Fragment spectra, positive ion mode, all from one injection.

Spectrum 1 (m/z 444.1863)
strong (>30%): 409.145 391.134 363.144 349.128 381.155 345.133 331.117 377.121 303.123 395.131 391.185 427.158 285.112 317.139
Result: The ion is C20H30NO10+. Confidence 1.00. Retention time: 5.4 min.
Fragment ions: m/z 391.185 C17H29NO9+•; m/z 381.155 C19H25O8+; m/z 363.144 C19H23O7+; m/z 349.128 C18H21O7+; m/z 345.133 C19H21O6+; m/z 331.117 C18H19O6+; m/z 317.139 C18H21O5+; m/z 303.123 C17H19O5+; m/z 285.112 C17H17O4+

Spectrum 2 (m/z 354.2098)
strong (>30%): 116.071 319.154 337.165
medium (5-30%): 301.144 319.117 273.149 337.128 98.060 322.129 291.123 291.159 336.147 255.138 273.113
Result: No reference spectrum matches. No confident formula. Low-mass fragments fit 116.071 C5H10NO2+, 98.060 C5H8NO+. Retention time: 5.6 min.

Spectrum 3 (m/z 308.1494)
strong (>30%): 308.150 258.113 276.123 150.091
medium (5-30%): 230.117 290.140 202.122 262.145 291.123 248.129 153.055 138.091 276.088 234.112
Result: Likely formula C16H21NO5 ([M+H]+, ion C16H22NO5+). Confidence 0.89. Retention time: 5.7 min.
Fragment ions: m/z 308.150 C16H22NO5+ precursor; m/z 291.123 C16H19O5+; m/z 276.123 C15H18NO4+; m/z 262.145 C15H20NO3+; m/z 258.113 C15H16NO3+; m/z 234.112 C13H16NO3+; m/z 230.117 C14H16NO2+; m/z 202.122 C13H16NO+; m/z 153.055 C8H9O3+; m/z 150.091 C9H12NO+; m/z 138.091 C8H12NO+

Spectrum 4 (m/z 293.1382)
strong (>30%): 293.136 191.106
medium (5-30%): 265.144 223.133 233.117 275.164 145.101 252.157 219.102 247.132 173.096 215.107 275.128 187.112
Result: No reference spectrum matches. No confident formula. Mass differences fit H2O to 275.128, CO to 265.144, CH2O2 to 247.132, C2H4O2 to 233.117. Low-mass fragments fit 145.101 C11H13+. Retention time: 7.4 min.

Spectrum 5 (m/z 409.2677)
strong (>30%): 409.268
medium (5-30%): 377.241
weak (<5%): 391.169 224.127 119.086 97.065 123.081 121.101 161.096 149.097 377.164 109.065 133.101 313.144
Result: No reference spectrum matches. No confident formula. Mass differences fit CH4O to 377.241. Low-mass fragments fit 133.101 C10H13+, 121.101 C9H13+, 119.086 C9H11+, 109.065 C7H9O+, 97.065 C6H9O+. Retention time: 7.6 min.

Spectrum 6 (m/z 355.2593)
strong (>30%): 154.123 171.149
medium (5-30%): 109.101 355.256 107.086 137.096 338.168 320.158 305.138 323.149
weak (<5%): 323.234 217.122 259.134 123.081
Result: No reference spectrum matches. Ranked ion formulas (unconfirmed): C19H35N2O4+ 0.42. Low-mass fragments fit 171.149 C9H19N2O+, 154.123 C9H16NO+, 137.096 C9H13O+, 109.101 C8H13+, 107.086 C8H11+. Retention time: 7.6 min.

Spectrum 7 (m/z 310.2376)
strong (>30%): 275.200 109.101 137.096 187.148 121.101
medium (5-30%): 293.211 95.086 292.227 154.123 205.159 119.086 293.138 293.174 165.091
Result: Ion formula probably C18H32NO3+. A better scan would help confirm this. Confidence 0.87. Retention time: 8.3 min.
Fragment ions: m/z 293.211 C18H29O3+; m/z 292.227 C18H30NO2+; m/z 275.200 C18H27O2+; m/z 205.159 C14H21O+; m/z 165.091 C10H13O2+; m/z 154.123 C9H16NO+; m/z 137.096 C9H13O+; m/z 121.101 C9H13+; m/z 119.086 C9H11+; m/z 109.101 C8H13+; m/z 95.086 C7H11+

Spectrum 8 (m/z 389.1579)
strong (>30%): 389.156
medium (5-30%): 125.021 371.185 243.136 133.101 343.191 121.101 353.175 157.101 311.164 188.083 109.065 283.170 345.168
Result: Ion formula probably C19H26NaO7+. Another ion of the same compound would help confirm this. Confidence 0.75. Retention time: 8.3 min.
Fragment ions: m/z 389.156 C19H26NaO7+ precursor; m/z 345.168 C18H26NaO5+; m/z 243.136 C14H20NaO2+; m/z 188.083 C12H12O2+•; m/z 157.101 C12H13+; m/z 133.101 C10H13+; m/z 125.021 C4H6NaO3+; m/z 121.101 C9H13+; m/z 109.065 C7H9O+

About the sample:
Source given for the study: environmental samples
Instrument: Q Exactive
Preparation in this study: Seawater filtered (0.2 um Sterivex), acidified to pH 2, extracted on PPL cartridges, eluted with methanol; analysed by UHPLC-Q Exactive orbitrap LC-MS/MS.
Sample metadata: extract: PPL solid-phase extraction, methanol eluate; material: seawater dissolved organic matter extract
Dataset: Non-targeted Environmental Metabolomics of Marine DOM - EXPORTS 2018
